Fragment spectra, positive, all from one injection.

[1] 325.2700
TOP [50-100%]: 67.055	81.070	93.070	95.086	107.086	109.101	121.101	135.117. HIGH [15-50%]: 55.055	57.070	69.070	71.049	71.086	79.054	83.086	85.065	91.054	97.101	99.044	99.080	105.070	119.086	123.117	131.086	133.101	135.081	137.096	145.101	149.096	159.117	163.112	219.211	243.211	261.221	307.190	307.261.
Neutral losses: H2O to 307.261. Fragments with one fitting formula: 123.117 C9H15+, 119.086 C9H11+, 109.101 C8H13+, 107.086 C8H11+, 105.070 C8H9+, 97.101 C7H13+, 95.086 C7H11+, 93.070 C7H9+, 91.054 C7H7+, 83.086 C6H11+, 81.070 C6H9+, 79.054 C6H7+, 71.086 C5H11+, 71.049 C4H7O+, 69.070 C5H9+, 67.055 C5H7+, 57.070 C4H9+, 55.055 C4H7+. Possible markers: 91.054 (benzyl or tropylium). RT = 4.2 min

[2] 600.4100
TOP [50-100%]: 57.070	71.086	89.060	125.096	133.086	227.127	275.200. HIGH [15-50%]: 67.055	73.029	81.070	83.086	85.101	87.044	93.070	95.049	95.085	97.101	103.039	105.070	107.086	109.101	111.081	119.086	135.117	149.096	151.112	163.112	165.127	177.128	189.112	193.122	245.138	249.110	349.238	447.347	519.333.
Tentative formulas, best first: C32H58NO9+ (100% of fragment height). Fragments with one fitting formula: 149.096 C10H13O+, 135.117 C10H15+, 119.086 C9H11+, 109.101 C8H13+, 107.086 C8H11+, 105.070 C8H9+, 103.039 C4H7O3+, 97.101 C7H13+, 95.085 C7H11+, 93.070 C7H9+, 89.060 C4H9O2+, 87.044 C4H7O2+, 85.101 C6H13+, 83.086 C6H11+, 81.070 C6H9+, 73.029 C3H5O2+, 71.086 C5H11+, 67.055 C5H7+, 57.070 C4H9+. Possible markers: 89.060 (polyethylene glycol unit). RT = 4.8 min

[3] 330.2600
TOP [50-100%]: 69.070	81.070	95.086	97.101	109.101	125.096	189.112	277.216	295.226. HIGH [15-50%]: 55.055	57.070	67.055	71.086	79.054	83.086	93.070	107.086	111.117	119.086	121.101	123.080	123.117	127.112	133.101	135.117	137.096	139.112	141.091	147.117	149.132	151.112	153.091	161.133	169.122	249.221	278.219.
Fragments with one fitting formula: 123.117 C9H15+, 119.086 C9H11+, 111.117 C8H15+, 109.101 C8H13+, 107.086 C8H11+, 97.101 C7H13+, 95.086 C7H11+, 93.070 C7H9+, 83.086 C6H11+, 81.070 C6H9+, 79.054 C6H7+, 71.086 C5H11+, 69.070 C5H9+, 67.055 C5H7+, 57.070 C4H9+, 55.055 C4H7+. RT = 4.2 min

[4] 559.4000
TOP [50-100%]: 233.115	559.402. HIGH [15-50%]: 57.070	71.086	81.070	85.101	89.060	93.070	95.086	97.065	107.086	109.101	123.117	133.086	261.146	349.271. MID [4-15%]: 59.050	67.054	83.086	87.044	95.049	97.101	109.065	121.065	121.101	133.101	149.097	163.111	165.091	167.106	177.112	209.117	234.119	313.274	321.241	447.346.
Fragments with one fitting formula: 149.097 C10H13O+, 123.117 C9H15+, 109.101 C8H13+, 107.086 C8H11+, 97.101 C7H13+, 95.086 C7H11+, 93.070 C7H9+, 89.060 C4H9O2+, 87.044 C4H7O2+, 85.101 C6H13+, 83.086 C6H11+, 81.070 C6H9+, 71.086 C5H11+, 67.054 C5H7+, 59.050 C3H7O+, 57.070 C4H9+. Possible markers: 89.060 (polyethylene glycol unit). RT = 5.1 min

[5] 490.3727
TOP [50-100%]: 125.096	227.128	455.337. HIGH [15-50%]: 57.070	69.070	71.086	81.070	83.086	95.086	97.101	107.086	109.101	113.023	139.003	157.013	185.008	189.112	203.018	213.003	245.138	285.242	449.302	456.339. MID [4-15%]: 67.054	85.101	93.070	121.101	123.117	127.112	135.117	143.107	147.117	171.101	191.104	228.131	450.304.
Ion formula probably C26H52NO7+. RT = 5.0 min.
Fragment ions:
- 455.337 = C26H47O6+ (loss of H2O + NH3)
- 285.242 = C17H33O3+
- 245.138 = C12H21O5+
- 227.128 = C12H19O4+
- 189.112 = C9H17O4+
- 171.101 = C9H15O3+
- 157.013 = C6H5O5+
- 147.117 = C11H15+
- 143.107 = C8H15O2+
- 135.117 = C10H15+
- 127.112 = C8H15O+
- 123.117 = C9H15+
- 113.023 = C5H5O3+
- 109.101 = C8H13+
- 107.086 = C8H11+
- 97.101 = C7H13+
- 95.086 = C7H11+
- 93.070 = C7H9+
- 85.101 = C6H13+
- 83.086 = C6H11+
- 81.070 = C6H9+
- 71.086 = C5H11+
- 69.070 = C5H9+
- 67.054 = C5H7+
- 57.070 = C4H9+

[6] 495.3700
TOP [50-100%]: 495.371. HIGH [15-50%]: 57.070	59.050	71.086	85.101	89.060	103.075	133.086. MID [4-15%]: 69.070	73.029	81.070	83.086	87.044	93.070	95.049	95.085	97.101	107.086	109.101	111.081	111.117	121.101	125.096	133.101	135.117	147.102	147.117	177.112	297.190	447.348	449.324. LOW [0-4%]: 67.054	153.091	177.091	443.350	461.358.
Tentative formulas, best first: C29H51O6+ (96% of fragment height). Fragments with one fitting formula: 147.117 C11H15+, 135.117 C10H15+, 111.117 C8H15+, 109.101 C8H13+, 107.086 C8H11+, 97.101 C7H13+, 95.085 C7H11+, 93.070 C7H9+, 89.060 C4H9O2+, 87.044 C4H7O2+, 85.101 C6H13+, 83.086 C6H11+, 81.070 C6H9+, 73.029 C3H5O2+, 71.086 C5H11+, 69.070 C5H9+, 67.054 C5H7+, 59.050 C3H7O+, 57.070 C4H9+. Possible markers: 89.060 (polyethylene glycol unit). RT = 5.1 min

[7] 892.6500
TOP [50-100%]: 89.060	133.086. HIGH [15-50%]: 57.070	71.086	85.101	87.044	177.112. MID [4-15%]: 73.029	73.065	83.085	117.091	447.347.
Likely formula C44H90O16 ([M+NH4]+, ion C44H94NO16+). This scan alone may not settle the call. Confidence 0.80. RT = 4.8 min.
Fragment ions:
- 447.347 = C28H47O4+
- 177.112 = C8H17O4+
- 117.091 = C6H13O2+
- 89.060 = C4H9O2+
- 87.044 = C4H7O2+
- 85.101 = C6H13+
- 83.085 = C6H11+
- 73.065 = C4H9O+
- 73.029 = C3H5O2+
- 71.086 = C5H11+
- 57.070 = C4H9+
Possible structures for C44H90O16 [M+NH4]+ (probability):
- CCCCCCCCCCCCCCOCCOCCOCCOCCOCCOCCOCCOCCOCCOCCOCCOCCOCCOCCOCCO, p=0.35
- not listed, p=0.65

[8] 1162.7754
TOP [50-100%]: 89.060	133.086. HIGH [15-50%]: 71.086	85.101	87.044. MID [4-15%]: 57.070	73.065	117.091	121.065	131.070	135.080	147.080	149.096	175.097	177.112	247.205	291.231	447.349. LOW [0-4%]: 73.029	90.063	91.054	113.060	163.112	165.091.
Fragments with one fitting formula: 89.060 C4H9O2+, 87.044 C4H7O2+, 85.101 C6H13+, 73.065 C4H9O+, 71.086 C5H11+, 57.070 C4H9+. Possible markers: 89.060 (polyethylene glycol unit). RT = 4.3 min

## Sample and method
Source: Homo sapiens
MS platform: Q Exactive
Time: day 4
Material: oral cavity swab
Extract: ethanol-water (9:1)
Method: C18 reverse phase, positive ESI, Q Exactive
Tags: SEED, untargeted metabolomics, fecal
